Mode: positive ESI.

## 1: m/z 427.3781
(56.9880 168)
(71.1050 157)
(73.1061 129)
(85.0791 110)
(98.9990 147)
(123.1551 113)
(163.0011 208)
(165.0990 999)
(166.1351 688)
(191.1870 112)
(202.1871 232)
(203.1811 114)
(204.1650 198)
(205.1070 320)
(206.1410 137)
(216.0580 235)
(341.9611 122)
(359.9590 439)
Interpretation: The ion is C26H51O4+. A better scan would help confirm this. Some main peaks are unassigned, so the spectrum may be mixed. Retention time: 1895 s.

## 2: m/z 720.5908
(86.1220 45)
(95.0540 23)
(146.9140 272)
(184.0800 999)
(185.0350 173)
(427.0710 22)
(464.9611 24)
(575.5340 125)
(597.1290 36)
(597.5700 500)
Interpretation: Best ion formula, uncertain: C40H83NO7P+. Retention time: 1895 s.

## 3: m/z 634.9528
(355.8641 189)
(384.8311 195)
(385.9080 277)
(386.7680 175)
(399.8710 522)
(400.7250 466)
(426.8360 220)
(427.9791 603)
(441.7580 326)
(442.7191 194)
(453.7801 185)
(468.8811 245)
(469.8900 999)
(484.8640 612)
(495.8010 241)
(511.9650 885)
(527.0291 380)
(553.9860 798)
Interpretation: Likely inorganic or metal-containing ion. Estimated probability 0.65. Retention time: 1895 s.

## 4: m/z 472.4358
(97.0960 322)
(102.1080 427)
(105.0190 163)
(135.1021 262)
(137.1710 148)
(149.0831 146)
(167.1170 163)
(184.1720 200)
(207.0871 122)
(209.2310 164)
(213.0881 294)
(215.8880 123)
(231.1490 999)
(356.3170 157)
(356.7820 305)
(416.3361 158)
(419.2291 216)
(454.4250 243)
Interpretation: Best ion formula, uncertain: C28H58NO4+. Some main peaks are unassigned, so the spectrum may be mixed. Retention time: 1895 s.

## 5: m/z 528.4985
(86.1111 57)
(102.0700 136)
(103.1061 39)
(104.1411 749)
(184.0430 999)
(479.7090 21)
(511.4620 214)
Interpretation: Best ion formula, uncertain: C32H66NO4+. A better scan would help confirm this. Some main peaks are unassigned, so the spectrum may be mixed. Retention time: 1896 s.

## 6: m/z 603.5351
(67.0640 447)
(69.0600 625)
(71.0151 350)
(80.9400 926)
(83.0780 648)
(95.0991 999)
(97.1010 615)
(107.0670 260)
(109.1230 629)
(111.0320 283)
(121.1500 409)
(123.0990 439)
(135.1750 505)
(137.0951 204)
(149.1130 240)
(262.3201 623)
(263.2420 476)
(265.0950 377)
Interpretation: Best ion formula, uncertain: C39H71O4+. Retention time: 1896 s.

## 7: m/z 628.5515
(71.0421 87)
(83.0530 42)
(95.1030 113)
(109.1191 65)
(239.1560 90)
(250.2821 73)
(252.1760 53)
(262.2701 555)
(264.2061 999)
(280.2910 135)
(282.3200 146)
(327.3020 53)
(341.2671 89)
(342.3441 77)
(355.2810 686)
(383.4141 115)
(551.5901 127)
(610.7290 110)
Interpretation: Best ion formula, uncertain: C37H74NO6+. Retention time: 1896 s.

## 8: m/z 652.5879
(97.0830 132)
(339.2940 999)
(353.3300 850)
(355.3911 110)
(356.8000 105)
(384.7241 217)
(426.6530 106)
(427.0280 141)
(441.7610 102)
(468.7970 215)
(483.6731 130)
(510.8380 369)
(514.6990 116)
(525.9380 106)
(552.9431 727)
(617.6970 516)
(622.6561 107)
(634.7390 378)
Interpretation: Best ion formula, uncertain: C40H78NO5+. Retention time: 1896 s.

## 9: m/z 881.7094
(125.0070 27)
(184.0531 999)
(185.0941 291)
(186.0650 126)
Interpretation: Best ion formula, uncertain: C49H99N2NaO7P+. This ion alone may not settle the call. Retention time: 1896 s.

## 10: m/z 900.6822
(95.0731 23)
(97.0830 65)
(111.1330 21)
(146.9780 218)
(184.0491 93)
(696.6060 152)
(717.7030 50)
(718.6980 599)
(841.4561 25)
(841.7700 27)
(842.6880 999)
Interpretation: Ion C52H96NNaO7P+, likely [M+Na]+ of C52H96NO7P; structure open. Likely class: Glycerophospholipids. A better scan would help confirm this. Estimated probability 0.88. Retention time: 1896 s.
Peaks: m/z 842.6880 C51H96NaO5P+•

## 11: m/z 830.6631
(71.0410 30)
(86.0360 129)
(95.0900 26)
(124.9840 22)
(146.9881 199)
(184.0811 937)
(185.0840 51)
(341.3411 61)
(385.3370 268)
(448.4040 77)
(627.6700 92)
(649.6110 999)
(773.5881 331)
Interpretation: Best ion formula, uncertain: C47H93NO8P+. Likely class: Glycerophospholipids. Estimated probability 0.74. Retention time: 1896 s.
Peaks: m/z 341.3411 C22H45O2+; m/z 649.6110 C42H81O4+ (C5H12NO4P lost)

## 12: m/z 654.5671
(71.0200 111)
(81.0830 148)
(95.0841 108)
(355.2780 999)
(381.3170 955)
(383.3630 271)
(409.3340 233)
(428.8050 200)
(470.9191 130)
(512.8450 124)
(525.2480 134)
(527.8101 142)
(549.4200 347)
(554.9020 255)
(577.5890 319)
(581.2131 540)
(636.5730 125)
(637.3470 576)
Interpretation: Best ion formula, uncertain: C39H76NO6+. Some main peaks are unassigned, so the spectrum may be mixed. Retention time: 1897 s.

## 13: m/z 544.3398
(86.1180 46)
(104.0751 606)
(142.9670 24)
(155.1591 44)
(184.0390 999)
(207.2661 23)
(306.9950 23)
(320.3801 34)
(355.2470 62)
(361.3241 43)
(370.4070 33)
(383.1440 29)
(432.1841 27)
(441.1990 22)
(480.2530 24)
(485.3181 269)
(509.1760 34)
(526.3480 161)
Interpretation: Best ion formula, uncertain: C28H51NO7P+. Estimated probability 0.57. Retention time: 1897 s.
Peaks: m/z 184.0390 C11H6NO2+

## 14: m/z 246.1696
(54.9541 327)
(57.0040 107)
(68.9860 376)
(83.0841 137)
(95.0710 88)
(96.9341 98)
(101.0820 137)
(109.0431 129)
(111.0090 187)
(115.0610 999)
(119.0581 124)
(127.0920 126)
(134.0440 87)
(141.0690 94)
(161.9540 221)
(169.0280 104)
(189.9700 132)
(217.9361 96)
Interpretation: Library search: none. No formula scored well. Retention time: 1898 s.

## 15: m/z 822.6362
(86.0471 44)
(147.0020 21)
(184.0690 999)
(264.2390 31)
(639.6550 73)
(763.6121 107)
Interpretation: The ion is C48H89NO7P+. Retention time: 1899 s.

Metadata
Organism: Homo sapiens
Acquired on: Orbitrap Eclipse
Study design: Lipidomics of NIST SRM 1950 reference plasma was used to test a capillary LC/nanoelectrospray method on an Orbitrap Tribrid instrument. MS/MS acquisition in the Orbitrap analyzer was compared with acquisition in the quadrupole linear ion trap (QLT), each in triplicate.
Method: MS/MS in quadrupole linear ion trap
Material: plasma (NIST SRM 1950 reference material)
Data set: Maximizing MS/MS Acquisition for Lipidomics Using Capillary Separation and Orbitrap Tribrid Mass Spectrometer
